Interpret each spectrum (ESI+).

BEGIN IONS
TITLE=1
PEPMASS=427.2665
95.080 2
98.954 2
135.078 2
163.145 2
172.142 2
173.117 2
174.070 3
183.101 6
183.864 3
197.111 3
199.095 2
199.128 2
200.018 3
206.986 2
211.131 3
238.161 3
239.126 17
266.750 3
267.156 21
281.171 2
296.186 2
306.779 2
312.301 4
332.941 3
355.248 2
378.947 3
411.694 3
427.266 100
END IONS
Tentative composition C21H40NaO7+. Estimated probability 0.72. RT 405 s.
Annotated peaks: m/z 135.078 C7H12NaO+; m/z 173.117 C9H17O3+; m/z 183.101 C10H15O3+; m/z 199.128 C9H20NaO3+; m/z 239.126 C11H20NaO4+; m/z 267.156 C13H24NaO4+; m/z 281.171 C14H26NaO4+; m/z 355.248 C20H35O5+ (CH5NaO2 lost); m/z 427.266 C21H40NaO7+ (precursor)

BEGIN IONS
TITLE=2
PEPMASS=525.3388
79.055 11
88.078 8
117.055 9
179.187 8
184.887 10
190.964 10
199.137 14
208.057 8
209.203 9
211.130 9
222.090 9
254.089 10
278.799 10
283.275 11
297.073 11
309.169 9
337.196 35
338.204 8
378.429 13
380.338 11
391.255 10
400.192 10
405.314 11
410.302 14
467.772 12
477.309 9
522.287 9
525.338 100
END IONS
Fragments with one fitting formula: 117.055 C5H9O3+, 79.055 C6H7+. No formula scored well. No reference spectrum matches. RT 526 s.

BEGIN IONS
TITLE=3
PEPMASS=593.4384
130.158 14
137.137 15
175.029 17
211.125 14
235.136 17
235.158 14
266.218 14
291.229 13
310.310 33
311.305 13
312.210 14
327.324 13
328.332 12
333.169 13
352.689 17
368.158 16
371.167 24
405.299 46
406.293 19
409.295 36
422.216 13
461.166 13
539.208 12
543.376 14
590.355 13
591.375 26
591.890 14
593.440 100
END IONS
Fragments with one fitting formula: 130.158 C8H20N+. No formula scored well. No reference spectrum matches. RT 659 s.

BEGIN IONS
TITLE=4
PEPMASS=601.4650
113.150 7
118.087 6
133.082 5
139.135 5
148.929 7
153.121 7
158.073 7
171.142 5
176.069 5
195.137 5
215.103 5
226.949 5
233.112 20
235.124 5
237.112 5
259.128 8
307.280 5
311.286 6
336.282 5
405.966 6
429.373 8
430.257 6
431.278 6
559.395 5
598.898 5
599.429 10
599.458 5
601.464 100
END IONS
Fragments with one fitting formula: 118.087 C5H12NO2+. No formula scored well. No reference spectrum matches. RT 604 s.

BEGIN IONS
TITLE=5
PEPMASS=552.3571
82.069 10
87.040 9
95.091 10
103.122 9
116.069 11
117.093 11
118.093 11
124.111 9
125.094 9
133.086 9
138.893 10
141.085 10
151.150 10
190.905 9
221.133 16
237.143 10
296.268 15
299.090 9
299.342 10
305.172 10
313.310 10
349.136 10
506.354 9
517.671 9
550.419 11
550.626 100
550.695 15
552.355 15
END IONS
Fragments with one fitting formula: 116.069 C5H10NO2+, 103.122 C5H15N2+. No formula scored well. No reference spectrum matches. RT 617 s.

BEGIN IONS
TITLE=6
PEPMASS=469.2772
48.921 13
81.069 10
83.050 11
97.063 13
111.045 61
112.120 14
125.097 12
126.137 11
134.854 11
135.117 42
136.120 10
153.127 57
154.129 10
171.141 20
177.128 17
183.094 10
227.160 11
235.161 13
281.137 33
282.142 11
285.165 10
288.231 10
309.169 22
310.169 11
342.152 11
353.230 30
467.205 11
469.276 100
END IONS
Fragments with one fitting formula: 135.117 C10H15+, 125.097 C8H13O+. No formula scored well. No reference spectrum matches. RT 446 s.

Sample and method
Study organism: Homo sapiens
Acquired on: maXis
Study design: Clinical bacterial isolates from cystic fibrosis patients were grown on Todd Hewitt agar and profiled by LC-MS. Runs include isolates of several species plus blanks and mixed controls.
Preparation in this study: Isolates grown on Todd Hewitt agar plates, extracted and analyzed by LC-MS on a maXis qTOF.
Medium: Todd Hewitt agar
Material: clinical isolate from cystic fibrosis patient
Data set: CF Strains Todd Hewitt Agar
